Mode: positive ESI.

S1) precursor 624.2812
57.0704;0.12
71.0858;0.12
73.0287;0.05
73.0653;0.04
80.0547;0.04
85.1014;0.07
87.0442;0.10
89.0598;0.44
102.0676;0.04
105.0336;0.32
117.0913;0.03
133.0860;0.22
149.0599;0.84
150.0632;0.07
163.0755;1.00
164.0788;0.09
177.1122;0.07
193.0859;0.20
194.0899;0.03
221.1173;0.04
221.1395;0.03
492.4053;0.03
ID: Fragments with one fitting formula: 89.0598 C4H9O2+, 87.0442 C4H7O2+, 85.1014 C6H13+, 71.0858 C5H11+, 57.0704 C4H9+. Eluted at 4.5 min.

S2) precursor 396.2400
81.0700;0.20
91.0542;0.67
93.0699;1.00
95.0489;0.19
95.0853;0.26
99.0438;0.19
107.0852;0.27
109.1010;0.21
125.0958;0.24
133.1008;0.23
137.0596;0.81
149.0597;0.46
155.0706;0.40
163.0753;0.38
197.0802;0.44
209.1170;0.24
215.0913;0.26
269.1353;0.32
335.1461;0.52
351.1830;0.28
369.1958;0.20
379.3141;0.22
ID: Neutral losses: C2H7N to 351.1830. Fragments with one fitting formula: 109.1010 C8H13+, 95.0853 C7H11+, 93.0699 C7H9+, 91.0542 C7H7+, 81.0700 C6H9+. Ranked ion formulas (unconfirmed): C21H34NO6+, score 0.20. Eluted at 3.7 min.

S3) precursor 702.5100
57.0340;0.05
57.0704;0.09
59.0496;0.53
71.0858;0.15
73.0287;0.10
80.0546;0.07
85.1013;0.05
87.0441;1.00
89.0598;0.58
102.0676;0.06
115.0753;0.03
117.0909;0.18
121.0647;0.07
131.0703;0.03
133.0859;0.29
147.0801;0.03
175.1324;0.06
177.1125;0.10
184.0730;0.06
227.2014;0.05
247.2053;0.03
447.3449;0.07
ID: Fragments with one fitting formula: 89.0598 C4H9O2+, 87.0441 C4H7O2+, 85.1013 C6H13+, 73.0287 C3H5O2+, 71.0858 C5H11+, 59.0496 C3H7O+, 57.0704 C4H9+, 57.0340 C3H5O+. Ranked ion formulas (unconfirmed): C38H73NO8P+, score 0.17. Eluted at 4.2 min.

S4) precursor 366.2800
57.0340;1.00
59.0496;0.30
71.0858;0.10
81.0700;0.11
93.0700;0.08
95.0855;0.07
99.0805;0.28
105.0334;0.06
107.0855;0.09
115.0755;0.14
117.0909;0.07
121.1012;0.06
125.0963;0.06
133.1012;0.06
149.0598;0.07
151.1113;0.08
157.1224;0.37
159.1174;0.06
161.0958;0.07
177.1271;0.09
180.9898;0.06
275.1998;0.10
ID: Fragments with one fitting formula: 159.1174 C12H15+, 133.1012 C10H13+, 121.1012 C9H13+, 107.0855 C8H11+, 95.0855 C7H11+, 93.0700 C7H9+, 81.0700 C6H9+, 71.0858 C5H11+, 59.0496 C3H7O+, 57.0340 C3H5O+. Eluted at 3.3 min.

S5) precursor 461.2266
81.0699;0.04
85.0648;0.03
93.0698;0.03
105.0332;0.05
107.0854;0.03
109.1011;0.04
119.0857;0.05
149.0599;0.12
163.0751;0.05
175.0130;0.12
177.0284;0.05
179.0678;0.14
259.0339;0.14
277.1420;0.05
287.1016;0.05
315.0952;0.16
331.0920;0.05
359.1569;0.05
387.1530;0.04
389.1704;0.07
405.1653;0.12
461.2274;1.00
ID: Ion C20H39NaO8P+, likely [M+Na]+ of C20H39O8P; structure open. Another ion of the same compound would help confirm this. Estimated probability 0.72. Eluted at 4.0 min.
Peak formulas, by exact mass: 81.0699 C6H9+; 85.0648 C5H9O+; 93.0698 C7H9+; 105.0332 C7H5O+; 107.0854 C8H11+; 109.1011 C8H13+; 119.0857 C9H11+; 149.0599 C9H9O2+; 163.0751 C10H11O2+; 175.0130 C4H9NaO4P+; 177.0284 C4H11NaO4P+; 179.0678 C8H12NaO3+; 259.0339 C8H13NaO6P+; 287.1016 C11H21NaO5P+; 315.0952 C12H21NaO6P+; 331.0920 C12H21NaO7P+; 359.1569 C15H29NaO6P+; 387.1530 C16H29NaO7P+ (C4H10O lost); 405.1653 C16H31NaO8P+ (C4H8 lost); 461.2274 precursor

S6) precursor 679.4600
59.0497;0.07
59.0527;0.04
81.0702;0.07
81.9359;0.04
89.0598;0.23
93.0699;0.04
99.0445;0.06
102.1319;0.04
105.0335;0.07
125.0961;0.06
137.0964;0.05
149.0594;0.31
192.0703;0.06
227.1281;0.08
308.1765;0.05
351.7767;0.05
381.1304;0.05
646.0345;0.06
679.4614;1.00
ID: Likely PPG (11), CC(O)COC(C)COC(C)COC(C)COC(C)COC(C)COC(C)COC(C)COC(C)COC(C)COC(C)CO (C33H68O12, [M+Na]+). Class: Organooxygen compounds. Another ion of the same compound would help confirm this. Estimated probability 0.81. Eluted at 3.7 min.
Peak formulas, by exact mass: 59.0497 C3H7O+; 81.0702 C6H9+; 89.0598 C4H9O2+ from *COC(C)CO; 93.0699 C7H9+; 99.0445 C5H7O2+; 105.0335 C7H5O+; 125.0961 C8H13O+; 137.0964 C9H13O+; 149.0594 C9H9O2+; 227.1281 C12H19O4+; 679.4614 precursor

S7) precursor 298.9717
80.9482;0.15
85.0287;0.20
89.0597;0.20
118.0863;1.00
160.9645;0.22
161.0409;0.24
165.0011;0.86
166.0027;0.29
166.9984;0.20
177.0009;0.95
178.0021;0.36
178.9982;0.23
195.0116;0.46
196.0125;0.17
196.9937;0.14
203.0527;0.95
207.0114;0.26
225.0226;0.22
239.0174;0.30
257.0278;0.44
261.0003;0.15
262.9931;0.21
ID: Fragments with one fitting formula: 89.0597 C4H9O2+, 85.0287 C4H5O2+. Eluted at 0.3 min.

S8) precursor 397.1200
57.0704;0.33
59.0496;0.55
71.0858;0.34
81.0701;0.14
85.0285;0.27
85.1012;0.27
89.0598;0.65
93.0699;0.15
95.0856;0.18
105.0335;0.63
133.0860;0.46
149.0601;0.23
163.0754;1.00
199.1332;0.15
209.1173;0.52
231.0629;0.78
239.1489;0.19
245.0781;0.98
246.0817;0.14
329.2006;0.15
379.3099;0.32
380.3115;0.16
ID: Fragments with one fitting formula: 95.0856 C7H11+, 93.0699 C7H9+, 89.0598 C4H9O2+, 85.1012 C6H13+, 85.0285 C4H5O2+, 81.0701 C6H9+, 71.0858 C5H11+, 59.0496 C3H7O+, 57.0704 C4H9+. Eluted at 4.0 min.

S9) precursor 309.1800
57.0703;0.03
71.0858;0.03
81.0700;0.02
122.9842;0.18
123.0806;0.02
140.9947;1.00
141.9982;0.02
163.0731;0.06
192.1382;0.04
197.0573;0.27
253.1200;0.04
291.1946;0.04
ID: Ion C14H30O5P+, likely [M+H]+ of C14H29O5P; structure open. A better scan would help confirm this. Estimated probability 0.76. Eluted at 4.0 min.
Peak formulas, by exact mass: 122.9842 C2H4O4P+; 140.9947 C2H6O5P+; 197.0573 C6H14O5P+

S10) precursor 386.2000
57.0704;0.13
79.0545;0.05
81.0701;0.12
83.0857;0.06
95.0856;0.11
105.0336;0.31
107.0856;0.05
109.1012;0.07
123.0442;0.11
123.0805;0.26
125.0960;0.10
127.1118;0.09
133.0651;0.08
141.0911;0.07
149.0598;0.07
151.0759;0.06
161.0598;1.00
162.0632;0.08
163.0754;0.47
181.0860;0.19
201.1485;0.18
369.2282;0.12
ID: Ranked ion formulas (unconfirmed): C19H32NO5S+, score 0.51. Under C19H32NO5S+: assigned ions: 201.1485 C11H21O3+, 181.0860 C10H13O3+, 163.0754 C10H11O2+, 161.0598 C10H9O2+, 151.0759 C9H11O2+, 149.0598 C9H9O2+, 141.0911 C8H13O2+, 133.0651 C9H9O+, 127.1118 C8H15O+, 125.0960 C8H13O+, 123.0805 C8H11O+, 123.0442 C7H7O2+, 109.1012 C8H13+, 107.0856 C8H11+, 105.0336 C7H5O+, 95.0856 C7H11+, 83.0857 C6H11+, 81.0701 C6H9+, 79.0545 C6H7+, 57.0704 C4H9+. Eluted at 3.8 min.

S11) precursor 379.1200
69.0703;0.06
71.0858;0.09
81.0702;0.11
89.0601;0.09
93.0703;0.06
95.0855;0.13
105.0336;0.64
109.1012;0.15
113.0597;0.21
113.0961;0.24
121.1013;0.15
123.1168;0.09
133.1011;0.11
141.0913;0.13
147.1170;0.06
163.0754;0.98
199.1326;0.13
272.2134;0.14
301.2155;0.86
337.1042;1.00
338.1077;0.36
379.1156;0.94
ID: Fragments with one fitting formula: 147.1170 C11H15+, 133.1011 C10H13+, 123.1168 C9H15+, 121.1013 C9H13+, 109.1012 C8H13+, 95.0855 C7H11+, 93.0703 C7H9+, 89.0601 C4H9O2+, 81.0702 C6H9+, 71.0858 C5H11+, 69.0703 C5H9+. Eluted at 4.1 min.

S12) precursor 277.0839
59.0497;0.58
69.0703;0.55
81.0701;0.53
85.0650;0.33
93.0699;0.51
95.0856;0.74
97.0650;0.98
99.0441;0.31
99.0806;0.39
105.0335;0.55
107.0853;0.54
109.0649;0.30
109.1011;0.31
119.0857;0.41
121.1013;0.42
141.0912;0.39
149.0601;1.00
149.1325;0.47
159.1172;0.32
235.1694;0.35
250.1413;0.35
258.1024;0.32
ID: Ion formula probably C13H18KO4+. Another ion of the same compound would help confirm this. Estimated probability 0.70. Eluted at 2.9 min.
Peak formulas, by exact mass: 59.0497 C3H7O+; 69.0703 C5H9+; 81.0701 C6H9+; 85.0650 C5H9O+; 93.0699 C7H9+; 95.0856 C7H11+; 97.0650 C6H9O+; 99.0441 C5H7O2+; 99.0806 C6H11O+; 105.0335 C7H5O+; 107.0853 C8H11+; 109.0649 C7H9O+; 109.1011 C8H13+; 119.0857 C9H11+; 121.1013 C9H13+; 141.0912 C8H13O2+; 149.0601 C9H9O2+; 149.1325 C11H17+; 159.1172 C12H15+

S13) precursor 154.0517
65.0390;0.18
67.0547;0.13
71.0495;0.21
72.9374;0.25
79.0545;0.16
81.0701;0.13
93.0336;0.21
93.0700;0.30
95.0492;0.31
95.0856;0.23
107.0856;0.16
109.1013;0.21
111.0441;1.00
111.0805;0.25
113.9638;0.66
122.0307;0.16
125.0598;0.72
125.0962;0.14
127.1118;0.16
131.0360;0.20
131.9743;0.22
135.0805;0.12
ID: Fragments with one fitting formula: 79.0545 C6H7+, 67.0547 C5H7+, 65.0390 C5H5+. Eluted at 1.9 min.

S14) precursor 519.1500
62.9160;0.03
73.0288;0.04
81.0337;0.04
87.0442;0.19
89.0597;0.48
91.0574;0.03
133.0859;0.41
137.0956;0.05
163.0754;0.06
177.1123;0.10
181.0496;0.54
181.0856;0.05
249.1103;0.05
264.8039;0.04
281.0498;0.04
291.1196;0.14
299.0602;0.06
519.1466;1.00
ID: Ion C23H28NaO12+, likely [M+Na]+ of C23H28O12; structure open. Class: Tannins. Estimated probability 0.87. Eluted at 2.1 min.
Structure candidates for C23H28O12 [M+Na]+, most likely first: 0.18 COc1cc(CO)ccc1OC1OC(COC(=O)c2cc(OC)c(O)c(OC)c2)C(O)C(O)C1O; 0.11 COc1cc(C(=O)OCC2OC(Oc3ccc(CCO)cc3O)C(O)C(O)C2O)cc(OC)c1O; 0.04 COc1cc(C(=O)OCC2OC(Oc3cc(CCO)ccc3O)C(O)C(O)C2O)cc(OC)c1O; 0.04 COc1cc(C(=O)OCC2OC(OCCc3ccc(O)c(O)c3)C(O)C(O)C2O)cc(OC)c1O; 0.63 something else
Peak formulas, by exact mass: 73.0288 C3H5O2+; 81.0337 C5H5O+; 87.0442 C4H7O2+; 89.0597 C4H9O2+; 133.0859 C6H13O3+; 137.0956 C9H13O+; 163.0754 C10H11O2+; 177.1123 C8H17O4+; 181.0496 C9H9O4+; 181.0856 C10H13O3+; 291.1196 C14H20NaO5+; 519.1466 precursor

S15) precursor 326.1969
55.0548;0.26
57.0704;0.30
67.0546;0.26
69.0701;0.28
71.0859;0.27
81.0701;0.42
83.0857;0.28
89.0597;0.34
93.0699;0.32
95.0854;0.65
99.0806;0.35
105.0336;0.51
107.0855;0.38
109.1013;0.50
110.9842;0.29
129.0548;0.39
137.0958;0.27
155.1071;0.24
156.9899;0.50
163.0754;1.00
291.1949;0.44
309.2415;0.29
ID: Ion formula probably C17H28NO5+. The call may need more than this one scan. Estimated probability 0.54. Eluted at 3.7 min.
Peak formulas, by exact mass: 55.0548 C4H7+; 57.0704 C4H9+; 67.0546 C5H7+; 69.0701 C5H9+; 71.0859 C5H11+; 81.0701 C6H9+; 83.0857 C6H11+; 93.0699 C7H9+; 95.0854 C7H11+; 99.0806 C6H11O+; 105.0336 C7H5O+; 107.0855 C8H11+; 109.1013 C8H13+; 129.0548 C6H9O3+; 137.0958 C9H13O+; 155.1071 C9H15O2+; 163.0754 C10H11O2+

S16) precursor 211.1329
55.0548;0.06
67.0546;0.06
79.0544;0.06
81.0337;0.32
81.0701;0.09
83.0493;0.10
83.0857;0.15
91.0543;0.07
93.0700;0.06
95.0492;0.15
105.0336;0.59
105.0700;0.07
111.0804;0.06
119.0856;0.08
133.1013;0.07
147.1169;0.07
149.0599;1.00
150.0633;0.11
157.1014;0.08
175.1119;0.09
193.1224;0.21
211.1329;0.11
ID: Ion formula C12H19O3+; adduct and structure open. A better scan would help confirm this. Estimated probability 0.97. Eluted at 3.1 min.
Peak formulas, by exact mass: 55.0548 C4H7+; 67.0546 C5H7+; 79.0544 C6H7+; 81.0337 C5H5O+; 81.0701 C6H9+; 83.0493 C5H7O+; 83.0857 C6H11+; 91.0543 C7H7+; 93.0700 C7H9+; 95.0492 C6H7O+; 105.0336 C7H5O+; 105.0700 C8H9+; 111.0804 C7H11O+; 119.0856 C9H11+ (C3H8O3 lost); 133.1013 C10H13+ (C2H6O3 lost); 147.1169 C11H15+ (CH2O2 + H2O lost); 149.0599 C9H9O2+ (C3H10O lost); 157.1014 C12H13+ (3 H2O lost); 175.1119 C12H15O+ (2 H2O lost); 193.1224 C12H17O2+ (H2O lost); 211.1329 precursor

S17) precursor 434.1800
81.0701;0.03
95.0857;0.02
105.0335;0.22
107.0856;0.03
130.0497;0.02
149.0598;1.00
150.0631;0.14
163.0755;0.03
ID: Not annotated. Eluted at 3.8 min.

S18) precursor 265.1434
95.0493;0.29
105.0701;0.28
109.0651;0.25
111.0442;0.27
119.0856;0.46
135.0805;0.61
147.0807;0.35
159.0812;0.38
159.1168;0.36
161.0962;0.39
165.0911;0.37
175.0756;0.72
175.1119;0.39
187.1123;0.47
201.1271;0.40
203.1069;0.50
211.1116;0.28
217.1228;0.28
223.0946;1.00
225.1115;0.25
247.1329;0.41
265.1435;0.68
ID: Ion C15H21O4+, likely [M+H]+ of C15H20O4; structure open. Estimated probability 0.83. Eluted at 1.5 min.
Peak formulas, by exact mass: 95.0493 C6H7O+; 105.0701 C8H9+; 109.0651 C7H9O+; 111.0442 C6H7O2+; 119.0856 C9H11+; 135.0805 C9H11O+; 147.0807 C10H11O+; 159.0812 C11H11O+; 159.1168 C12H15+; 161.0962 C11H13O+; 165.0911 C10H13O2+; 175.0756 C11H11O2+ (C4H10O2 lost); 175.1119 C12H15O+ (C3H6O3 lost); 187.1123 C13H15O+ (C2H6O3 lost); 201.1271 C14H17O+ (CH2O2 + H2O lost); 203.1069 C13H15O2+ (C2H6O2 lost); 211.1116 C15H15O+ (3 H2O lost); 217.1228 C14H17O2+ (CH4O2 lost); 225.1115 C12H17O4+ (C3H4 lost); 247.1329 C15H19O3+ (H2O lost); 265.1435 precursor

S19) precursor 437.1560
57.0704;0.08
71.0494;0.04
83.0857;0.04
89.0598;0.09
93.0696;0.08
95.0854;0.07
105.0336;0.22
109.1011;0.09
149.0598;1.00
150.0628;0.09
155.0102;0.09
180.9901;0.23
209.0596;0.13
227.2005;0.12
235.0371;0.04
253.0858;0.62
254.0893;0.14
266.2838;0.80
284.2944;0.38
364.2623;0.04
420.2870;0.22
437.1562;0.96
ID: Fragments with one fitting formula: 109.1011 C8H13+, 95.0854 C7H11+, 93.0696 C7H9+, 89.0598 C4H9O2+, 57.0704 C4H9+. Eluted at 4.2 min.

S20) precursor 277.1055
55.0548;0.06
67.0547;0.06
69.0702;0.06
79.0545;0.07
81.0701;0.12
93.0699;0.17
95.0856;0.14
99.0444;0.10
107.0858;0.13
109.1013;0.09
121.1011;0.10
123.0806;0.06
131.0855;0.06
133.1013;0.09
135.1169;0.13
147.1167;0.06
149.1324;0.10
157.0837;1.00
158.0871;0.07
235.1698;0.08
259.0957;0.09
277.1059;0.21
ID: Ion C13H18NaO5+, likely [M+Na]+ of C13H18O5; structure open. Estimated probability 0.84. Eluted at 3.2 min.
Peak formulas, by exact mass: 55.0548 C4H7+; 67.0547 C5H7+; 69.0702 C5H9+; 79.0545 C6H7+; 81.0701 C6H9+; 93.0699 C7H9+; 95.0856 C7H11+; 99.0444 C5H7O2+; 107.0858 C8H11+; 109.1013 C8H13+; 121.1011 C9H13+; 123.0806 C8H11O+; 131.0855 C10H11+; 133.1013 C10H13+; 135.1169 C10H15+; 147.1167 C11H15+; 149.1324 C11H17+; 157.0837 C6H14NaO3+; 259.0957 C13H16NaO4+ (H2O lost); 277.1059 precursor

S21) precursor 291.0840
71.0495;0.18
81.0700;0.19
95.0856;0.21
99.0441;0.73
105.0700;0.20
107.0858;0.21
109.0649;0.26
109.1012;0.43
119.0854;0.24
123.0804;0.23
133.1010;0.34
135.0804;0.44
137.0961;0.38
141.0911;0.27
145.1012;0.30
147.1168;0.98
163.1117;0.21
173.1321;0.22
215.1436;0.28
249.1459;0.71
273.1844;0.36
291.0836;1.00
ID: Ion formula probably C13H16NaO6+. Estimated probability 0.63. Eluted at 2.6 min.
Peak formulas, by exact mass: 71.0495 C4H7O+; 81.0700 C6H9+; 95.0856 C7H11+; 99.0441 C5H7O2+; 105.0700 C8H9+; 107.0858 C8H11+; 109.0649 C7H9O+; 109.1012 C8H13+; 119.0854 C9H11+; 123.0804 C8H11O+; 133.1010 C10H13+; 135.0804 C9H11O+; 137.0961 C9H13O+; 141.0911 C8H13O2+; 145.1012 C11H13+; 163.1117 C11H15O+; 291.0836 precursor

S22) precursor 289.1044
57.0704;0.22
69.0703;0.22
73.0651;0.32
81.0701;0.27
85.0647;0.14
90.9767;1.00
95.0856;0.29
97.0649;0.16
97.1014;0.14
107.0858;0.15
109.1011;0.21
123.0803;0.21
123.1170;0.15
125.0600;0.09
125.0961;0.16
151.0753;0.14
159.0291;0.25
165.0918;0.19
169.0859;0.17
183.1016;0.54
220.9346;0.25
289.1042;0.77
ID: Fragments with one fitting formula: 123.1170 C9H15+, 109.1011 C8H13+, 107.0858 C8H11+, 97.1014 C7H13+, 95.0856 C7H11+, 81.0701 C6H9+, 69.0703 C5H9+, 57.0704 C4H9+. Eluted at 3.6 min.

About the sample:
Source: Homo sapiens
Instrument: Q Exactive
Method: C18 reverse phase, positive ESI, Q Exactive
Extract: ethanol-water (9:1)
Material: oral cavity swab
Time: day 6
